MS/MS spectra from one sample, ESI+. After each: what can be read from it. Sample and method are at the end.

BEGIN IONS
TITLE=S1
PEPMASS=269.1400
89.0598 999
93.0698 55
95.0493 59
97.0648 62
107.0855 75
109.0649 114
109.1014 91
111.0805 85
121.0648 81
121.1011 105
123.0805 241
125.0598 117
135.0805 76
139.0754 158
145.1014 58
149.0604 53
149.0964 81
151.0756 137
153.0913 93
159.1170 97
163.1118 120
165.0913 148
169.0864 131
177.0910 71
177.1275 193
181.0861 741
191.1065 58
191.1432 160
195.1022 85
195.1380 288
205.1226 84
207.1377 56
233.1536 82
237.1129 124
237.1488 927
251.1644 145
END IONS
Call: Losses from the precursor: CH4O to 237.1129. Small ions: 169.0864 C9H13O3+, 163.1118 C11H15O+, 159.1170 C12H15+, 149.0964 C10H13O+, 145.1014 C11H13+, 135.0805 C9H11O+, 125.0598 C7H9O2+, 123.0805 C8H11O+, 121.1011 C9H13+, 121.0648 C8H9O+, 111.0805 C7H11O+, 109.1014 C8H13+, 109.0649 C7H9O+, 107.0855 C8H11+, 97.0648 C6H9O+, 95.0493 C6H7O+, 93.0698 C7H9+, 89.0598 C4H9O2+. RT 5.1 min.

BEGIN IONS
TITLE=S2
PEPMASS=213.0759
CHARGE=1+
79.0545 100 C6H7+
81.0700 47 C6H9+
83.0494 38
83.0858 39
88.0759 35
91.0541 31
93.0336 316 C6H5O+
93.0701 52 C7H9+
95.0492 59 C6H7O+
97.0649 279 C6H9O+
107.0856 444 C8H11+
109.0648 68 C7H9O+
111.0443 90 C6H7O2+
111.0805 64 C7H11O+
117.0698 36
121.0648 41 C8H9O+ loss of C2H4O4
121.1012 52
125.0598 771 C7H9O2+ loss of C3H4O3
125.0960 59 C8H13O+ loss of C2O4
135.0805 417 C9H11O+ loss of CH2O4
139.0755 31
145.0432 51
149.0962 67
153.0548 999 C8H9O3+ loss of C2H4O2
153.0909 138
155.0710 38
163.0755 182
167.1069 82
171.0654 190 C8H11O4+ loss of C2H2O
177.0914 139
181.0858 68
195.1017 228
END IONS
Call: Likely formula C10H12O5 ([M+H]+, ion C10H13O5+). Estimated probability 0.71. RT 4.8 min.

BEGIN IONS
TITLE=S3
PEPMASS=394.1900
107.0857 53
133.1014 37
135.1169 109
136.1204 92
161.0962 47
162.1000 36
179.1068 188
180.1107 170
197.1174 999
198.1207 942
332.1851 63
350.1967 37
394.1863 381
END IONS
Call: Small ions: 135.1169 C10H15+, 107.0857 C8H11+. RT 4.9 min.

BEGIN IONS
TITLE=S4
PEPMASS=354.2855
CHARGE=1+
89.0598 118 C4H9O2+
109.0647 37
115.0756 30
117.0548 170 C5H9O3+
117.0911 999 C6H13O2+
133.0860 79 C6H13O3+
149.0963 35
150.0914 67 C9H12NO+
175.1332 330 C9H19O3+
233.1749 65
304.1185 31
309.2271 544 C15H33O6+ loss of C2H7N
322.1286 30
336.1472 33
336.1821 62
END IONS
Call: Ion formula probably C17H40NO6+. Estimated probability 0.59. RT 5.5 min.

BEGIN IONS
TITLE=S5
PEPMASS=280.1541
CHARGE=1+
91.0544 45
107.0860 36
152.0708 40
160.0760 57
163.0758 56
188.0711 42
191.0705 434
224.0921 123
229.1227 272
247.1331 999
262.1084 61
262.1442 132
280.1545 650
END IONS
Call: Ion formula probably C15H22NO4+. RT 5.5 min.

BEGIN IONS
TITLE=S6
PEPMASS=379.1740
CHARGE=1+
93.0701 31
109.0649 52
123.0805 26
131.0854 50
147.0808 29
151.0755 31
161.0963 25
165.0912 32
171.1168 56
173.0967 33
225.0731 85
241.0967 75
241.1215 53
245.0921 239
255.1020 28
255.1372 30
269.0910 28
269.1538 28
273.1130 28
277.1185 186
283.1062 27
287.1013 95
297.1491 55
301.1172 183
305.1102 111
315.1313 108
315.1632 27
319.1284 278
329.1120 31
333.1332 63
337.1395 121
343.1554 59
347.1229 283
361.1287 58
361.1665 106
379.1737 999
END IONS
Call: Likely formula C20H26O7 ([M+H]+, ion C20H27O7+). Much of the strong signal is not assigned to this ion. RT 5.2 min.

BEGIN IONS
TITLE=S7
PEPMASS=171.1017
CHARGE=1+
79.0544 63 C6H7+ loss of C3H8O3
81.0700 62 C6H9+ loss of C3H6O3
83.0493 62 C5H7O+ loss of C4H8O2
83.0857 999 C6H11+ loss of C3H4O3
88.9526 141
89.0710 312
93.0698 97 C7H9+ loss of C2H6O3
95.0856 34
97.0075 72
97.0646 82 C6H9O+ loss of C3H6O2
106.9632 42
107.0856 388 C8H11+ loss of CH2O2 + H2O
109.1015 53 C8H13+ loss of CH2O3
111.0441 162 C6H7O2+ loss of C3H8O
111.0805 281 C7H11O+ loss of C2H4O2
120.0237 46
125.0599 56 C7H9O2+ loss of C2H6O
125.0962 380 C8H13O+ loss of CH2O2
130.0078 39
135.1168 56
139.0390 39
139.0757 57 C8H11O2+ loss of CH4O
139.0948 37
148.0184 71
153.0549 35
153.0911 49 C9H13O2+ loss of H2O
END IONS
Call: Likely formula C9H14O3 ([M+H]+, ion C9H15O3+). Likely class: Lactones. Estimated probability 0.88. RT 5.0 min.

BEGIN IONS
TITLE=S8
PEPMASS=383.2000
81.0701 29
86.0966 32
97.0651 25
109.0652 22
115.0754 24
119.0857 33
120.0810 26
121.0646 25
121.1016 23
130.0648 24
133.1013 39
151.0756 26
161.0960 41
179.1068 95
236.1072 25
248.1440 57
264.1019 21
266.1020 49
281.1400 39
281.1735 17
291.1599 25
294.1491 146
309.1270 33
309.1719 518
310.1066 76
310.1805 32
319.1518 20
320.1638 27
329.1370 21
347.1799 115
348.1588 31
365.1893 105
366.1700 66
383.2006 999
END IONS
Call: Losses from the precursor: H2O to 365.1893, 2 H2O to 347.1799. Small ions: 133.1013 C10H13+, 120.0810 C8H10N+, 119.0857 C9H11+, 86.0966 C5H12N+, 81.0701 C6H9+. RT 5.1 min.

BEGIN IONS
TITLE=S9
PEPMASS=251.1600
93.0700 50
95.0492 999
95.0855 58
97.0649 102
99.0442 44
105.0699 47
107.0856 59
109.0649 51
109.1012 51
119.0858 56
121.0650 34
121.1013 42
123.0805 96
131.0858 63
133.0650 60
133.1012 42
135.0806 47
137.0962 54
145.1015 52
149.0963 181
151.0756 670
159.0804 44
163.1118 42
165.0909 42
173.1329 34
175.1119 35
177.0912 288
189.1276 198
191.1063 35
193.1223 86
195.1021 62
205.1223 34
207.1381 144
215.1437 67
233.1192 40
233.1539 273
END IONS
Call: Small ions: 109.1012 C8H13+, 97.0649 C6H9O+, 95.0855 C7H11+. RT 5.4 min.

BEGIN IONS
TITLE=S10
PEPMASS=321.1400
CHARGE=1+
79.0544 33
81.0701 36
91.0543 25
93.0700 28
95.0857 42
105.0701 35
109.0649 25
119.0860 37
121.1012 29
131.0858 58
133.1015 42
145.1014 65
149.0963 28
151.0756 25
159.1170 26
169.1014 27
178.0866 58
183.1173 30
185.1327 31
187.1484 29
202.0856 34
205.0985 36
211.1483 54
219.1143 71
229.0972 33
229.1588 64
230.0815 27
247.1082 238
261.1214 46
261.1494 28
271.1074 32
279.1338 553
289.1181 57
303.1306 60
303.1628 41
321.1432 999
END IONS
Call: Losses from the precursor: H2O to 303.1306. Small ions: 131.0858 C10H11+, 121.1012 C9H13+, 119.0860 C9H11+, 105.0701 C8H9+, 95.0857 C7H11+, 93.0700 C7H9+, 81.0701 C6H9+, 79.0544 C6H7+. RT 5.3 min.

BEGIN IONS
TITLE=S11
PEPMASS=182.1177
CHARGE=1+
124.0758 999 C7H10NO+ loss of C3H6O
136.0758 52 C8H10NO+ loss of C2H6O
140.1068 34
164.0424 38
165.0744 130
182.1173 157 C10H16NO2+ precursor
END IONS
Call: Likely formula C10H15NO2 ([M+H]+, ion C10H16NO2+). Estimated probability 0.78. RT 4.5 min.

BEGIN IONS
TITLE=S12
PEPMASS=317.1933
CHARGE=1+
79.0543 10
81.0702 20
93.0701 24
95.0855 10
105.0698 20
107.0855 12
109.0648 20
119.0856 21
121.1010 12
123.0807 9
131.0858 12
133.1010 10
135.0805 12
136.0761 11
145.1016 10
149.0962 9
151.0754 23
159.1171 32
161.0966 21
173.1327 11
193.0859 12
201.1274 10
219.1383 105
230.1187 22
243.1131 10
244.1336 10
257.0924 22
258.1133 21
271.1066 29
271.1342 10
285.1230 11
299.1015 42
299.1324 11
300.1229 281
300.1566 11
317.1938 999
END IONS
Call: The ion is C14H30NaO6+. This ion alone may not settle the call. RT 5.0 min.

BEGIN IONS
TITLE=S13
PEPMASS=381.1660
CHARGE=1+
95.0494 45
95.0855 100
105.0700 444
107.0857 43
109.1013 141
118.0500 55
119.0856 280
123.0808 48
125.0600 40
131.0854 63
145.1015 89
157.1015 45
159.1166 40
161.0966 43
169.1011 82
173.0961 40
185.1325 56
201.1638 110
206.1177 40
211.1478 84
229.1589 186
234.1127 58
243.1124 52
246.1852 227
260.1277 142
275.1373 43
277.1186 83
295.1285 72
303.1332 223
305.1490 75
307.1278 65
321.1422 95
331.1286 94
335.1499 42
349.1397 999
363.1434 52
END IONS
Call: Candidate ion formulas, none certain: C18H25N2O7+ (score 0.62, explains 93%). The first would be C18H24N2O7 as [M+H]+. Under C18H25N2O7+: fragment formulas: 349.1397 C17H21N2O6+, 331.1286 C17H19N2O5+, 305.1490 C16H21N2O4+, 303.1332 C16H19N2O4+, 295.1285 C14H19N2O5+, 277.1186 C14H17N2O4+, 260.1277 C15H18NO3+, 246.1852 C16H24NO+, 243.1124 C14H15N2O2+, 234.1127 C13H16NO3+, 229.1589 C16H21O+, 211.1478 C16H19+, 206.1177 C12H16NO2+, 201.1638 C15H21+, 185.1325 C14H17+, 173.0961 C12H13O+, 169.1011 C13H13+, 161.0966 C11H13O+, 159.1166 C12H15+, 157.1015 C12H13+, 145.1015 C11H13+, 131.0854 C10H11+, 125.0600 C7H9O2+, 123.0808 C8H11O+, 119.0856 C9H11+, 118.0500 C4H8NO3+, 109.1013 C8H13+, 107.0857 C8H11+, 105.0700 C8H9+, 95.0855 C7H11+, 95.0494 C6H7O+. Losses from the precursor: CH4O to 349.1397. RT 5.3 min.

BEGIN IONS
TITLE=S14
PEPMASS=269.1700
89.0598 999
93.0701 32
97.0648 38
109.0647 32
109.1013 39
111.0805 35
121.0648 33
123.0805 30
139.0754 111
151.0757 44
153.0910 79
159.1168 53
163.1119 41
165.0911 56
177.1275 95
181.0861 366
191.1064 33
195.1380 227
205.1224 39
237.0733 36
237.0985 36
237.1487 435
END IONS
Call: Small ions: 89.0598 C4H9O2+. RT 5.2 min.

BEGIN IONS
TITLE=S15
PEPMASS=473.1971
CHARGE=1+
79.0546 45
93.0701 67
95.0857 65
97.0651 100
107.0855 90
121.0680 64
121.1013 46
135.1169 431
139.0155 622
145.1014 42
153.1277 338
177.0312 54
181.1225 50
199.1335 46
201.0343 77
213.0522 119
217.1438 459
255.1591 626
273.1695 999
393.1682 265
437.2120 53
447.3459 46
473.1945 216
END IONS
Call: Candidate ion formulas, none certain: C24H34NaO6S+ (score 0.18, explains 95%). Small ions: 153.1277 C10H17O+, 135.1169 C10H15+, 107.0855 C8H11+, 97.0651 C6H9O+, 95.0857 C7H11+, 93.0701 C7H9+. RT 5.4 min.

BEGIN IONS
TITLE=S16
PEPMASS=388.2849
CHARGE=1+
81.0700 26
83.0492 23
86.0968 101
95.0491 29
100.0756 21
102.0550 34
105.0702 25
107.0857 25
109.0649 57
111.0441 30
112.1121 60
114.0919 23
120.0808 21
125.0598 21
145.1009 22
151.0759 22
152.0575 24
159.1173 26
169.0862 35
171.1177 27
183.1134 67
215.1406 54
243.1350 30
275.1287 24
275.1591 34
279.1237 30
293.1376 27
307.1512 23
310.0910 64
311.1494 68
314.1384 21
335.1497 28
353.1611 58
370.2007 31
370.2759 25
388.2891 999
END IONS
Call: Small ions: 171.1177 C13H15+, 159.1173 C12H15+, 151.0759 C9H11O2+, 145.1009 C11H13+, 125.0598 C7H9O2+, 120.0808 C8H10N+, 114.0919 C6H12NO+, 112.1121 C7H14N+, 111.0441 C6H7O2+, 109.0649 C7H9O+, 107.0857 C8H11+, 105.0702 C8H9+, 102.0550 C4H8NO2+, 100.0756 C5H10NO+, 95.0491 C6H7O+, 86.0968 C5H12N+, 83.0492 C5H7O+, 81.0700 C6H9+. RT 5.5 min.

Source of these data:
Organism: Pseudo-nitzschia hasleana
Instrument: Q-Exactive
Extract: unfiltered
Material: culture dissolved organic matter
Title: Pseudonitzschia Metabolomes
Accession: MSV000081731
